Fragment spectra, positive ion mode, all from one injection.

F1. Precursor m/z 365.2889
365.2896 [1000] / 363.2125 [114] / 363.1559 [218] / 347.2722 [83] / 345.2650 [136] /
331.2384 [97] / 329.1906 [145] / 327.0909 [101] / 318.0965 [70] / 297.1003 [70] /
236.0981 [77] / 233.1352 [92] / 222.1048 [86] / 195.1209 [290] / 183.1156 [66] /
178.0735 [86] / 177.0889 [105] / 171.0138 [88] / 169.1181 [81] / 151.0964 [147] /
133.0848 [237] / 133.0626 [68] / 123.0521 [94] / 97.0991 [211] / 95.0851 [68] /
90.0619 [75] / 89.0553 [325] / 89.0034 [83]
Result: By mass alone: 133.0848 C6H13O3+, 95.0851 C7H11+. Commonly read as 133.0848 (polyethylene glycol unit), though other structures fit. Retention time: 6.2 min.

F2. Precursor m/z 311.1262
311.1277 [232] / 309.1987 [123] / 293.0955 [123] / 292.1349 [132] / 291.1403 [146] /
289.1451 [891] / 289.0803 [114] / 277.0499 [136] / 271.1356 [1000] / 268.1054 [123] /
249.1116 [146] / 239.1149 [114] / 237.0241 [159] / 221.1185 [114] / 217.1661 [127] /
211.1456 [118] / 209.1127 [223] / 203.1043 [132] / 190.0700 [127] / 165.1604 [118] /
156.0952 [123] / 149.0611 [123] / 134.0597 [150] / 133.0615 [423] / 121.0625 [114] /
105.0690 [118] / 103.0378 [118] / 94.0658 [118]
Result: Best ion formula, uncertain: C19H19O4+. This spectrum alone may not be enough to confirm it. Much of the strong signal is not assigned to this ion. Retention time: 6.3 min.

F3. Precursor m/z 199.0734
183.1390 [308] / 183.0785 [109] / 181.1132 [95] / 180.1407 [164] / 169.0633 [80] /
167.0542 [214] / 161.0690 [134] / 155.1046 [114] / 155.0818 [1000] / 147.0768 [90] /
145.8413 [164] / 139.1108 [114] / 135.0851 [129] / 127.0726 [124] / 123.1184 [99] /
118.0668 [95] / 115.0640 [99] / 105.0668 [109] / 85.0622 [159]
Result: Neutral losses: CO2 to 155.0818. Retention time: 6.3 min.

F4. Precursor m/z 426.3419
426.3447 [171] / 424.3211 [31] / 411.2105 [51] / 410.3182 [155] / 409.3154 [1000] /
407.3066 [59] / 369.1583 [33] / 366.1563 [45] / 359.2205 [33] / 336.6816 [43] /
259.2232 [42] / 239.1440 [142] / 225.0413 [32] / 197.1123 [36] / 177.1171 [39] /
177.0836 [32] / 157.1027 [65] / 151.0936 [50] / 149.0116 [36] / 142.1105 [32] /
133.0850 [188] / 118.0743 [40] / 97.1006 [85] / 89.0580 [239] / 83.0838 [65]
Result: Best ion formula, uncertain: C21H48NO7+. Another ion of the same compound would help confirm this. Retention time: 6.3 min.

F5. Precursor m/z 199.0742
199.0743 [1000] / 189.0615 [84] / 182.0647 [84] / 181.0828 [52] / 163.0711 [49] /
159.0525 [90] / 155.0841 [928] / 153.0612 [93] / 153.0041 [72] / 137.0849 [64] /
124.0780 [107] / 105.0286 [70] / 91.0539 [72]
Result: Neutral losses: CO2 to 155.0841. Formula candidates: C13H11O2+ 0.56. Assuming C13H11O2+: assigned ions: 155.0841 C12H11+, 91.0539 C7H7+. Retention time: 6.3 min.

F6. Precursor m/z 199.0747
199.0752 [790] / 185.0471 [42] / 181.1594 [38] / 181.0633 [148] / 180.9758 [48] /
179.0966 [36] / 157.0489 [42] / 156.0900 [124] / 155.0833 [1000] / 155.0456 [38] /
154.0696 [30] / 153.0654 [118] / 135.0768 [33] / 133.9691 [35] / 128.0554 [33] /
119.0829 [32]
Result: Best ion formula, uncertain: C13H11O2+. Retention time: 6.3 min.

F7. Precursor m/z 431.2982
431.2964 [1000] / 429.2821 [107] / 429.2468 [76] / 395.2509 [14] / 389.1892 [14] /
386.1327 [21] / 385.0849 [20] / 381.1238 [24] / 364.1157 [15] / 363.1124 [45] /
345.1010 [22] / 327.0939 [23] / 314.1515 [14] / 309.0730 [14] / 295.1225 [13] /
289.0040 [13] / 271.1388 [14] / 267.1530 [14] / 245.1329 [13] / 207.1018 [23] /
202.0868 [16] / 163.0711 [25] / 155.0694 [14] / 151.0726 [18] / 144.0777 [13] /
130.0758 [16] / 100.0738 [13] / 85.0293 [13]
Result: Best ion formula, uncertain: C21H44NaO7+. Another ion of the same compound would help confirm this. Retention time: 6.3 min.

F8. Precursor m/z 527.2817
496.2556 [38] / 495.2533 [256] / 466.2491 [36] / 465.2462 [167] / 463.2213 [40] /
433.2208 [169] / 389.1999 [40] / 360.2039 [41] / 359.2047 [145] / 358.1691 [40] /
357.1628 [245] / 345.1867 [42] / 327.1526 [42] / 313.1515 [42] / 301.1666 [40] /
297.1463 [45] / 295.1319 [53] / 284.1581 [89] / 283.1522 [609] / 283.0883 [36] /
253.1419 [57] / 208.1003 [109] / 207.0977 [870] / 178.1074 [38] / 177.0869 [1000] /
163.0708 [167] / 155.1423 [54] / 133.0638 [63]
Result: Neutral losses: CH4O to 495.2533. By mass alone: 155.1423 C10H19O+. Retention time: 6.2 min.

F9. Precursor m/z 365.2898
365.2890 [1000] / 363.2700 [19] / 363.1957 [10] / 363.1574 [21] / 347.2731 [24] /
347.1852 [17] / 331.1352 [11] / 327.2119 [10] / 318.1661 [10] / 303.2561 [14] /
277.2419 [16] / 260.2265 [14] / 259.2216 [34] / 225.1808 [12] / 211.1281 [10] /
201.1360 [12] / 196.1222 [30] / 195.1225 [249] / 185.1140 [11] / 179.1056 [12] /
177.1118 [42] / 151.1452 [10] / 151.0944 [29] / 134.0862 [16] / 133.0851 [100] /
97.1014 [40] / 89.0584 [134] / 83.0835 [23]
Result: Best ion formula, uncertain: C19H41O6+. Retention time: 6.2 min.

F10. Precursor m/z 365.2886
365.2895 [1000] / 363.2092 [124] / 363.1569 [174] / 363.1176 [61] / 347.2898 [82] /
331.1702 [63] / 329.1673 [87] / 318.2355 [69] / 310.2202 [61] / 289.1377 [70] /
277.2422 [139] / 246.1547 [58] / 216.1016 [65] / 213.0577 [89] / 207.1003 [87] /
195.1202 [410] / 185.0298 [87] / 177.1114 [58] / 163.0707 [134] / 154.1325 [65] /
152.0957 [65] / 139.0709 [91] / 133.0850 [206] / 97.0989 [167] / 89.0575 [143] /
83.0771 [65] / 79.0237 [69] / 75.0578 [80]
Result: By mass alone: 154.1325 C8H16N3+, 133.0850 C6H13O3+. Commonly read as 133.0850 (polyethylene glycol unit), though other structures fit. Retention time: 6.2 min.

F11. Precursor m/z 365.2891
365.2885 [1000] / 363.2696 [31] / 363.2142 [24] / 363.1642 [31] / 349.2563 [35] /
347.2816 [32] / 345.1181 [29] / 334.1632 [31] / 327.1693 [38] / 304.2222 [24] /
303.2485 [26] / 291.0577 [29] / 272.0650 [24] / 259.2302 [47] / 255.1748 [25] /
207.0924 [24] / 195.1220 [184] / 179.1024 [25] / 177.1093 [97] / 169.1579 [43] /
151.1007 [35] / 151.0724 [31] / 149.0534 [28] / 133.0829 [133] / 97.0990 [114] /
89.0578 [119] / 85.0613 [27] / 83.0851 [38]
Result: Best ion formula, uncertain: C19H41O6+. Retention time: 6.3 min.

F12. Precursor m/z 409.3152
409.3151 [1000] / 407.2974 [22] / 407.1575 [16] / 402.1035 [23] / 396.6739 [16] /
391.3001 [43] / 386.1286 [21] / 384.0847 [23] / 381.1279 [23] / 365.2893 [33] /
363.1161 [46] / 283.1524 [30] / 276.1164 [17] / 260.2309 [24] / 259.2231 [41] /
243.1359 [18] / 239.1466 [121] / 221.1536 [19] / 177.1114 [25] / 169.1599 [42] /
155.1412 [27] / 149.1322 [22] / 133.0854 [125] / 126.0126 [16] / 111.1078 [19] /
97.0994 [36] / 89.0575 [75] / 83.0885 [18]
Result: Ion C21H45O7+, likely [M+H]+ of C21H44O7; structure open. Retention time: 6.3 min.

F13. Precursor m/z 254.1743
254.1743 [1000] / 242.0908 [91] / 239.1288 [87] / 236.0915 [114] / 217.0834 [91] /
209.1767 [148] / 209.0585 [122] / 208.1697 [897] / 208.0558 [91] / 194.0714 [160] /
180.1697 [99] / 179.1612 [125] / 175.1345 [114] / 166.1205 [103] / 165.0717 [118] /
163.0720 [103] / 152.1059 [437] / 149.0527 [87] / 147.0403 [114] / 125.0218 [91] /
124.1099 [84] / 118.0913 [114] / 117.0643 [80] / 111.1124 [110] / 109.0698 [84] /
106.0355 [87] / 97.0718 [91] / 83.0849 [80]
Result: Best ion formula, uncertain: C14H24NO3+. Retention time: 6.3 min.

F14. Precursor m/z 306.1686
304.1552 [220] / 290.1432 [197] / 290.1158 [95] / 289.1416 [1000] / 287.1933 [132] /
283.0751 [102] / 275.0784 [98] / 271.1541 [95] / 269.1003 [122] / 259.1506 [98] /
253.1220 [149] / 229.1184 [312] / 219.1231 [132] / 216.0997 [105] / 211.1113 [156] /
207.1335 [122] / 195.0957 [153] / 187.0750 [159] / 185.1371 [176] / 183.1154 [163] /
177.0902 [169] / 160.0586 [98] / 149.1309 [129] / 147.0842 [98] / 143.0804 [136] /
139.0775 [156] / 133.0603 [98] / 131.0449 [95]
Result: Best ion formula, uncertain: C17H24NO4+. Estimated probability 0.59. Retention time: 6.2 min.
Peak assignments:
149.1309 = C11H17+
160.0586 = C6H10NO4+
177.0902 = C11H13O2+
183.1154 = C14H15+
187.0750 = C12H11O2+
211.1113 = C15H15O+ (C2H9NO3 lost)
216.0997 = C13H14NO2+ (C4H10O2 lost)
219.1231 = C13H17NO2+•
289.1416 = C17H21O4+ (NH3 lost)

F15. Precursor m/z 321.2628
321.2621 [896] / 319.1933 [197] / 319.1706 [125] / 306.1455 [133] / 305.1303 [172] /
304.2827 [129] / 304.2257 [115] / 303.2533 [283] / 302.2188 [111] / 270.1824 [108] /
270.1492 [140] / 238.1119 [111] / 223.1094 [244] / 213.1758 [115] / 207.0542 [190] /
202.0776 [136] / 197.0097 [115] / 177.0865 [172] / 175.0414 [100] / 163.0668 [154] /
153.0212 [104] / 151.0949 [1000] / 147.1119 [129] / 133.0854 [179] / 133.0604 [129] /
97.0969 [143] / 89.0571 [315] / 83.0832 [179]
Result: Best ion formula, uncertain: C17H37O5+. Much of the strong signal is not assigned to this ion. Retention time: 6.2 min.

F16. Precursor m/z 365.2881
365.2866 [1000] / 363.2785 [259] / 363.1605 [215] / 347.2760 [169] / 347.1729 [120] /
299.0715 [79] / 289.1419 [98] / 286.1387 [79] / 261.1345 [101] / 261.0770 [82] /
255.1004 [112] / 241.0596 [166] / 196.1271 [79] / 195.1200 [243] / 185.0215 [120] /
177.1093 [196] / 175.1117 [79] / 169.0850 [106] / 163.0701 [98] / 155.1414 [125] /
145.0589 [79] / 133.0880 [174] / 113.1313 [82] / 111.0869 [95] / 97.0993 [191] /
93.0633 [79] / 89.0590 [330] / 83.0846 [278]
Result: Best ion formula, uncertain: C19H41O6+. This scan alone may not settle the call. Retention time: 6.2 min.

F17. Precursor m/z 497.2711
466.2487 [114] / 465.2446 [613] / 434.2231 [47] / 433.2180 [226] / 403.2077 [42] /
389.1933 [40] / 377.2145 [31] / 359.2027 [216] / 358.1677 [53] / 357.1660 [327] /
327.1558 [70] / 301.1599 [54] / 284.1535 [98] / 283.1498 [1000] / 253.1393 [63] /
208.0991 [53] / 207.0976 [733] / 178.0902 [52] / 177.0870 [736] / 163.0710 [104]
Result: Formula candidates: C24H42NaO9+ 0.22. Retention time: 6.2 min.

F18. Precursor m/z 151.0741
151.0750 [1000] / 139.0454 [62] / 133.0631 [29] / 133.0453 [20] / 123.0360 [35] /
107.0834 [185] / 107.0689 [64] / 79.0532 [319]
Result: Ion C9H11O2+, likely [M+H]+ of C9H10O2; structure open. Retention time: 6.2 min.

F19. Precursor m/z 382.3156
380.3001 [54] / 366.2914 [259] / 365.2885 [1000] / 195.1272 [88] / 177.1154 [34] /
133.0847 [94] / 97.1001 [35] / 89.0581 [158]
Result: Best ion formula, uncertain: C19H44NO6+. Another ion of the same compound would help confirm this. Estimated probability 0.52. Retention time: 6.2 min.
Peak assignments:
133.0847 = C6H13O3+
365.2885 = C19H41O6+ (NH3 lost)

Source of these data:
Species named by the depositors: Sediment community
Acquired on: maXis
Sample: method: maXis; material: sediment extract; extract: ethyl acetate
Dataset: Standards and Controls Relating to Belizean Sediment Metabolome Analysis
